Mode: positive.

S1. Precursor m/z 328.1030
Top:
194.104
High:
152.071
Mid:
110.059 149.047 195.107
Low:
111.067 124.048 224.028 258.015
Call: [M+H]+ of C14H17NO8; a weak lead is Acetaminophen glucuronide, CC(=O)Nc1ccc(OC2OC(C(=O)O)C(O)C(O)C2O)cc1 or something close to it. Some main peaks are unassigned, so the spectrum may be mixed. RT = 0.5 min

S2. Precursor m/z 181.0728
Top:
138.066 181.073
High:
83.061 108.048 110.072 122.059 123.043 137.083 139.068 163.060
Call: [M+H]+ of C7H8N4O2, probably Theobromine, Cn1cnc2c1c(=O)[nH]c(=O)n2C. Class: Imidazopyrimidines. RT = 0.7 min.
Assigned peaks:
- m/z 181.073 C7H9N4O2+ precursor
- m/z 138.066 C6H8N3O+ loss of HNCO
- m/z 137.083 C6H9N4+ loss of CO2
- m/z 110.072 C5H8N3+ loss of C2HNO2
- m/z 83.061 C4H7N2+ loss of C3H2N2O2
Candidates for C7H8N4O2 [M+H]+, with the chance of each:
- Theobromine, Cn1cnc2c1c(=O)[nH]c(=O)n2C, p=0.88
- something else, p=0.12

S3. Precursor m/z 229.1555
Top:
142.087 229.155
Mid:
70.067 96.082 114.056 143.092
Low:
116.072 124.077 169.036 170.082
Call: [M]+ of C11H21N2O3; best candidate, uncertain: Tmap, CC(C(=O)N1CCCC1C(=O)[O-])[N+](C)(C)C. RT = 0.3 min.
Assigned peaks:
- m/z 229.155 C11H21N2O3+ precursor
- m/z 142.087 C7H12NO2+ loss of C4H9NO
- m/z 114.056 C5H8NO2+
- m/z 96.082 C6H10N+
- m/z 70.067 C4H8N+
Candidates, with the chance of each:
- Tmap, CC(C(=O)N1CCCC1C(=O)[O-])[N+](C)(C)C as [M]+, p=0.68
- C[N+](C)(C)CCC(=O)N1CCCC1C(=O)O as [M]+ (in silico), p=0.03
- something else, p=0.29

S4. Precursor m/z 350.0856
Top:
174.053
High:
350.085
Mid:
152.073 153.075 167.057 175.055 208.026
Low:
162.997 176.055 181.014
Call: [M+Na]+ of C14H17NO8; a weak lead is Acetaminophen glucuronide, CC(=O)Nc1ccc(OC2OC(C(=O)O)C(O)C(O)C2O)cc1 or something close to it. Class: Organooxygen compounds. RT = 0.5 min.
Assigned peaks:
- m/z 350.085 C14H17NNaO8+ precursor
- m/z 208.026 C9H6NO5+
- m/z 174.053 C8H9NNaO2+
- m/z 167.057 C5H11O6+
- m/z 152.073 C8H10NO2+
Candidates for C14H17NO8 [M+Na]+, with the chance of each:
- Acetaminophen glucuronide, CC(=O)Nc1ccc(OC2OC(C(=O)O)C(O)C(O)C2O)cc1, p=0.62
- CC(=O)Nc1ccccc1OC1OC(C(=O)O)C(O)C(O)C1O, p=0.09
- CC(=O)Nc1cccc(OC2OC(C(=O)O)C(O)C(O)C2O)c1 (in silico), p=0.03
- something else, p=0.26

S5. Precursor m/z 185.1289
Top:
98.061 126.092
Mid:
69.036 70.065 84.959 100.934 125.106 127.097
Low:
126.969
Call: [M+H]+ of C9H16N2O2, probably N-[3-(2-oxopyrrolidin-1-yl)propyl]acetamide, CC(=O)NCCCN1CCCC1=O. Class: Pyrrolidines. RT = 0.8 min.
Assigned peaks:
- m/z 126.092 C7H12NO+ (piece *CCCN1CCCC1=O)
- m/z 125.106 C7H13N2+ loss of C2H4O2
- m/z 98.061 C5H8NO+ loss of C4H9NO
- m/z 70.065 C4H8N+ pyrrolinium (proline/pyrrolidine immonium)
Candidates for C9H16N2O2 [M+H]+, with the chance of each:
- N-[3-(2-oxopyrrolidin-1-yl)propyl]acetamide, CC(=O)NCCCN1CCCC1=O, p=0.76
- something else, p=0.24

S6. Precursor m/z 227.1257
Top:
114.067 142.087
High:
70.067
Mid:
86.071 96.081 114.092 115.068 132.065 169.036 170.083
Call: Tentative composition C8H15N6O2+. This spectrum alone may not be enough to confirm it. RT = 0.3 min.
Assigned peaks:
- m/z 114.067 C4H8N3O+
- m/z 86.071 C3H8N3+
- m/z 70.067 C4H8N+

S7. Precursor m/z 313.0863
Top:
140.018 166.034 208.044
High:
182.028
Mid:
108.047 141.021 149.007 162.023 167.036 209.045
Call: [M+H]+ of C13H16N2O5S, probably Acetaminophen mercapturate, CC(=O)Nc1ccc(O)c(SCC(NC(C)=O)C(=O)O)c1. Class: Carboxylic acids and derivatives. RT = 1.9 min.
Assigned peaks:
- m/z 208.044 C10H10NO2S+
- m/z 182.028 C8H8NO2S+ (piece *Sc1cc(NC(C)=O)ccc1O)
- m/z 166.034 C8H8NOS+
- m/z 162.023 C5H8NO3S+ (piece *SCC(NC(C)=O)C(=O)O)
- m/z 149.007 C8H5OS+
- m/z 140.018 C6H6NOS+
- m/z 108.047 C6H6NO+
Candidates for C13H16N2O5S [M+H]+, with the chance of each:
- Acetaminophen mercapturate, CC(=O)Nc1ccc(O)c(SCC(NC(C)=O)C(=O)O)c1, p=0.79
- something else, p=0.21

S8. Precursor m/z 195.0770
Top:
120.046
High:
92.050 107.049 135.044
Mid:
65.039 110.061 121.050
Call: [M+H]+ of C9H10N2O3, probably 4-Aminohippuric acid, Nc1ccc(C(=O)NCC(=O)O)cc1. Class: Benzene and substituted derivatives. RT = 0.8 min.
Assigned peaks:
- m/z 135.044 C8H7O2+ loss of CH4N2O
- m/z 120.046 C7H6NO+ (piece *C(=O)c1ccc(N)cc1)
- m/z 110.061 C6H8NO+ loss of C3H3NO2
- m/z 107.049 C7H7O+ loss of C2H4N2O2
- m/z 92.050 C6H6N+ (piece *c1ccc(N)cc1)
- m/z 65.039 C5H5+
Candidates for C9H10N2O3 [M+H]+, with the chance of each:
- 4-Aminohippuric acid, Nc1ccc(C(=O)NCC(=O)O)cc1, p=0.81
- something else, p=0.19

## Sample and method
Organism or sample type: Homo sapiens
MS platform: maXis
Clinical group: pregnant
Treatment: before probiotic supplement
Method: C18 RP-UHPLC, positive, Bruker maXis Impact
Material: urine
Data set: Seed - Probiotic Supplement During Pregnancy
